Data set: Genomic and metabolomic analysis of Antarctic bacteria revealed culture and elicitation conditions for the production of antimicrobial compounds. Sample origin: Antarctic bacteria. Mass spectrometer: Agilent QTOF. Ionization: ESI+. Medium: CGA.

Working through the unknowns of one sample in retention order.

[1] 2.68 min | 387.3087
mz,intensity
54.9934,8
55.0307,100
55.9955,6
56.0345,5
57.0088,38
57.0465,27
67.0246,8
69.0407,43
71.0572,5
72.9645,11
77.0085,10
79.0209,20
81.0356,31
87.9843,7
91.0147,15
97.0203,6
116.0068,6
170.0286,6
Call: Ion formula C22H43O5+; adduct and structure open. This scan alone may not settle the call. Some main peaks are unassigned, so the spectrum may be mixed.

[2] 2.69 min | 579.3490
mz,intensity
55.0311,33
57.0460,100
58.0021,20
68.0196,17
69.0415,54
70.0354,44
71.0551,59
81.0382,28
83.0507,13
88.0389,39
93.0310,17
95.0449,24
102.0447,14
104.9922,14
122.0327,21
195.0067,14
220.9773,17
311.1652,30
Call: Ion formula probably C32H51O9+. This scan alone may not settle the call. Some main peaks are unassigned, so the spectrum may be mixed.

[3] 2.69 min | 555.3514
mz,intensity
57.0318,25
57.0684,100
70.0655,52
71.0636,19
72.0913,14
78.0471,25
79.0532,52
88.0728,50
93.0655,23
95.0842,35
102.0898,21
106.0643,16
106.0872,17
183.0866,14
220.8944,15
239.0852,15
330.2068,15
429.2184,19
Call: Fragments with one fitting formula: 106.0872 C4H12NO2+, 70.0655 C4H8N+, 57.0684 C4H9+, 57.0318 C3H5O+. Commonly read as 70.0655 (proline immonium), though other structures fit. Formula: undetermined. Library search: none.

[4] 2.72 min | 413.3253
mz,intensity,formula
55.0166,8,C3H3O+
55.0535,100,C4H7+
56.0550,4,
57.0695,7,C4H9+
67.0535,69,C5H7+
68.0589,4,
69.0691,26,C5H9+
79.0537,15,C6H7+
81.0681,40,C6H9+
82.0722,6,
83.0856,5,C6H11+
91.0526,4,C7H7+
93.0709,6,C7H9+
95.0846,61,C7H11+
96.0866,7,
107.0832,8,
111.0801,5,C7H11O+
123.0767,3,
Call: Ion C24H45O5+, likely [M+H]+ of C24H44O5; structure open. Confidence 0.80.

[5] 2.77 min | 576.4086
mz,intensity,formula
55.0544,51,C4H7+
57.0323,39,C3H5O+
67.0538,38,C5H7+
69.0695,61,C5H9+
71.0482,85,C4H7O+
71.0854,13,C5H11+
72.0498,14,
73.0276,17,C3H5O2+
81.0684,69,C6H9+
83.0851,36,C6H11+
85.0280,100,C4H5O2+
87.0429,14,C4H7O2+
93.0687,24,C7H9+
95.0843,75,C7H11+
97.0641,12,C6H9O+
107.0838,16,C8H11+
109.1002,13,C8H13+
119.0867,11,C9H11+
Call: Ion C30H58NO9+, likely [M+NH4]+ of C30H54O9; structure open. Confidence 0.86.

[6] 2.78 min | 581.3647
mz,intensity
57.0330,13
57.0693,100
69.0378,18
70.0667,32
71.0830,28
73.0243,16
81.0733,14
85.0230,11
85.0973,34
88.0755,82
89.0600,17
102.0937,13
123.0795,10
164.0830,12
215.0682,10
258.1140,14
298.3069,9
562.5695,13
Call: Fragments with one fitting formula: 89.0600 C4H9O2+, 88.0755 C4H10NO+, 57.0693 C4H9+, 57.0330 C3H5O+. Commonly read as 89.0600 (polyethylene glycol unit), though other structures fit. Formula: undetermined. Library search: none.

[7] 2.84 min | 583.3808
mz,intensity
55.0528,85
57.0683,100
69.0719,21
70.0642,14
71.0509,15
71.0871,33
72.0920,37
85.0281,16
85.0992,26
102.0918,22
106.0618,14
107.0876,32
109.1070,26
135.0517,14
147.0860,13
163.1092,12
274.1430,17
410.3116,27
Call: Fragments with one fitting formula: 70.0642 C4H8N+, 57.0683 C4H9+, 55.0528 C4H7+. Formula: undetermined. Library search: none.

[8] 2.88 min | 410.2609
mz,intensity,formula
53.0386,20,C4H5+
55.0541,68,C4H7+
56.0557,22,
80.0504,29,C5H6N+
81.0565,22,
92.0488,44,C6H6N+
93.0562,62,
94.0613,22,
107.0607,64,C6H7N2+
135.0926,20,C8H11N2+
167.0732,100,
168.0793,75,C12H10N+
169.0867,41,
183.0890,59,
184.0966,79,
193.0699,29,
194.0802,35,
200.0502,72,
Call: Ion formula probably C25H36N3S+. Confidence 0.78.

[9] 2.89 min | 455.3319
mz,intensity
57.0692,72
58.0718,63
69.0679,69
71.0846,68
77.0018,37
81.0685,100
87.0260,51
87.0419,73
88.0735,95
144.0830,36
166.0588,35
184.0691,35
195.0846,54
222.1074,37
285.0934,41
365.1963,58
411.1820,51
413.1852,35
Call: Fragments with one fitting formula: 71.0846 C5H11+, 57.0692 C4H9+. Formula: undetermined. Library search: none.

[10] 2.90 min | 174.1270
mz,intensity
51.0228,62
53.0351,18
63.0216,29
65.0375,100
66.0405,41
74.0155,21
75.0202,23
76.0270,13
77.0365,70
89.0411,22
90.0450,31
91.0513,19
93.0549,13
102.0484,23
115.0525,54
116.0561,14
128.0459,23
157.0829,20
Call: Ion formula C12H16N+; adduct and structure open. This scan alone may not settle the call. Some main peaks are unassigned, so the spectrum may be mixed.

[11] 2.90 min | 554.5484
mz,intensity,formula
55.0537,9,C4H7+
57.0695,100,C4H9+
58.0703,4,
67.0530,7,C5H7+
69.0697,3,
70.0656,24,
71.0848,15,C5H11+
72.0861,3,
73.0279,7,C3H5O2+
83.0828,3,
85.1008,8,C6H13+
88.0750,26,
95.0861,7,C7H11+
96.0872,3,
158.0931,3,
166.0681,3,
258.0974,3,
311.2900,3,
Call: Ion formula probably C35H72NO3+. Confidence 0.88.

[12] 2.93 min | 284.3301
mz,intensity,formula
55.0524,22,
57.0687,45,C4H9+
58.0649,92,C3H8N+
59.9425,4,
60.0803,100,C3H10N+
61.0819,5,
81.0637,6,
114.1259,7,C7H16N+
162.0905,7,
Call: Likely cetrimonium, CCCCCCCCCCCCCCCC[N+](C)(C)C or a close isomer (C19H42N, [M]+). Likely class: Organonitrogen compounds. Confidence 0.89.
Structure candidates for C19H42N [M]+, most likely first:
- cetrimonium, CCCCCCCCCCCCCCCC[N+](C)(C)C (0.89)
- other (0.11)

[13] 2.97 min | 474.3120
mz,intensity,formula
57.0692,100,C4H9+
58.0717,5,
77.0379,26,C6H5+
78.0406,3,
91.0540,15,C7H7+
95.0483,3,
105.0731,4,
117.0671,4,
119.0824,9,
138.0063,3,
147.1185,6,
153.0648,4,
156.0208,34,
157.0264,3,
174.0305,8,C6H9NO3P+
175.0329,3,
215.0210,3,
250.0608,17,C12H13NO3P+
Call: Ion formula probably C28H45NO3P+. Confidence 0.79.
Structure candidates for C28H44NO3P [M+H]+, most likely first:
- CC(C)(C)c1ccc(OP(N)(=O)Oc2ccc(C(C)(C)C)cc2C(C)(C)C)c(C(C)(C)C)c1 (in silico) (0.15)
- other (0.85)

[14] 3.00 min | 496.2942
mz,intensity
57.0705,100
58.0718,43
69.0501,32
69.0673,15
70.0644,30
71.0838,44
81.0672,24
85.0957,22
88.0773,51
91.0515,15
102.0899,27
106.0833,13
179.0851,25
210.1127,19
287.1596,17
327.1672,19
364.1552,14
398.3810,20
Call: Ion formula probably C28H44NNaO3P+. This ion alone may not settle the call.

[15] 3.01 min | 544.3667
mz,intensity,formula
118.0649,20,C8H8N+
157.0864,15,
158.0968,47,C11H12N+
174.1279,30,C12H16N+
182.0939,16,C13H12N+
184.1095,23,
198.1268,100,C14H16N+
199.1309,39,
317.1936,15,
355.2127,30,C25H27N2+
356.2151,41,
371.2412,26,
484.2663,29,
498.2820,23,
499.2928,21,
514.3184,33,C36H40N3+ (C2H6 lost)
528.3312,21,C37H42N3+ (CH4 lost)
529.3348,16,
Call: Ion C38H46N3+, likely [M+H]+ of C38H45N3; structure open. This scan alone may not settle the call. Confidence 0.71.

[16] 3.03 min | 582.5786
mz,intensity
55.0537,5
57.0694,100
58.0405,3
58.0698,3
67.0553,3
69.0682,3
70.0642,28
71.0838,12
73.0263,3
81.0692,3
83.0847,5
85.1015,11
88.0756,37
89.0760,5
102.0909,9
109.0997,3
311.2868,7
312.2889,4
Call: Formula candidates: C37H76NO3+ 0.78. The first would be C37H75NO3 as [M+H]+. If C37H76NO3+: fragment formulas: 102.0909 C5H12NO+, 88.0756 C4H10NO+, 85.1015 C6H13+, 83.0847 C6H11+, 71.0838 C5H11+, 70.0642 C4H8N+, 57.0694 C4H9+, 55.0537 C4H7+. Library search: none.

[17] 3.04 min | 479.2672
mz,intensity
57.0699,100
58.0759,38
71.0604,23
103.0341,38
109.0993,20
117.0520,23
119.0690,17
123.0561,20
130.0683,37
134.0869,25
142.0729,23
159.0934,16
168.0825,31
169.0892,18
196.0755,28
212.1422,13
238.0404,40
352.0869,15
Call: Ion formula probably C28H41NaO3P+. This ion alone may not settle the call.

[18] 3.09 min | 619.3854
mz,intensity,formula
57.0699,24,C4H9+
58.0722,20,
167.0703,36,C9H11O3+
168.0811,47,C12H10N+
169.0868,56,C9H13O3+
180.0813,20,C13H10N+
183.0919,22,C12H11N2+
191.1049,29,C12H15O2+
195.0902,100,C13H11N2+
196.0959,34,
250.1134,24,
273.1357,22,C19H17N2+
301.1320,30,C20H17N2O+
341.1597,26,
341.1740,20,
344.1873,23,
345.1895,35,
357.1933,48,C24H25N2O+
Call: Ion C41H51N2O3+, likely [M+H]+ of C41H50N2O3; structure open. Confidence 0.81.

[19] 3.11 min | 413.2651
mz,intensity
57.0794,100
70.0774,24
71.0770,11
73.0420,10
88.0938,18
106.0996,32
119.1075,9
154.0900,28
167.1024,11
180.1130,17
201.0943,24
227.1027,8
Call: Ion formula probably C24H38NaO4+. This scan alone may not settle the call. Some main peaks are unassigned, so the spectrum may be mixed.

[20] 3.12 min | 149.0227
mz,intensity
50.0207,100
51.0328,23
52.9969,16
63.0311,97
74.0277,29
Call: Ion formula probably C8H5O3+. Some main peaks are unassigned, so the spectrum may be mixed.

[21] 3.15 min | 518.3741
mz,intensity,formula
57.0696,100,C4H9+
58.0718,7,
77.0392,10,C6H5+
78.0385,1,
91.0528,9,C7H7+
121.0997,2,
133.0990,2,
147.1157,4,C11H15+
148.1135,2,
155.0235,21,
156.0291,1,
173.0338,12,
174.0409,2,
183.0947,1,
249.0650,49,C13H14O3P+
250.0713,9,
251.0686,2,
454.0596,2,
Call: Ion C31H53NO3P+, likely [M+NH4]+ of C31H49O3P; structure open. Confidence 0.86.

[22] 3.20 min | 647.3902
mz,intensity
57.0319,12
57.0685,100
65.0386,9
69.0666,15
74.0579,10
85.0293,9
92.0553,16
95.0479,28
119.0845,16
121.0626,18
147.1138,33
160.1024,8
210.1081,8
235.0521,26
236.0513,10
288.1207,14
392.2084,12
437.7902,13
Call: Fragments with one fitting formula: 85.0293 C4H5O2+, 65.0386 C5H5+, 57.0685 C4H9+, 57.0319 C3H5O+. Formula: undetermined. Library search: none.

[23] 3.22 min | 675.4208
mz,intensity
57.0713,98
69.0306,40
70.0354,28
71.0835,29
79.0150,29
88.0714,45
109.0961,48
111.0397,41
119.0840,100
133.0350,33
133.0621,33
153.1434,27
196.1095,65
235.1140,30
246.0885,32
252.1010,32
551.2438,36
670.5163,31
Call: Fragments with one fitting formula: 57.0713 C4H9+. Formula: undetermined. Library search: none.

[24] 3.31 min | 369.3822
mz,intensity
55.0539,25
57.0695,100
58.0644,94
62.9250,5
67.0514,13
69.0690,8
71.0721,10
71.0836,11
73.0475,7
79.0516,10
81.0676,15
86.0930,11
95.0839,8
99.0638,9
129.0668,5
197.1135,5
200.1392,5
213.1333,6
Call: Fragments with one fitting formula: 69.0690 C5H9+, 58.0644 C3H8N+, 57.0695 C4H9+, 55.0539 C4H7+. Formula candidates: C23H49N2O+ 0.35. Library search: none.

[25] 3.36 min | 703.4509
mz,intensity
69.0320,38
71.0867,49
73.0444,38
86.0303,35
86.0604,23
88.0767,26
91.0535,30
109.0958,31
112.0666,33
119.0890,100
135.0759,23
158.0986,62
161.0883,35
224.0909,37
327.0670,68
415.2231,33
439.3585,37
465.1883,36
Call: Fragments with one fitting formula: 88.0767 C4H10NO+, 86.0604 C4H8NO+, 71.0867 C5H11+. Formula: undetermined. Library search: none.
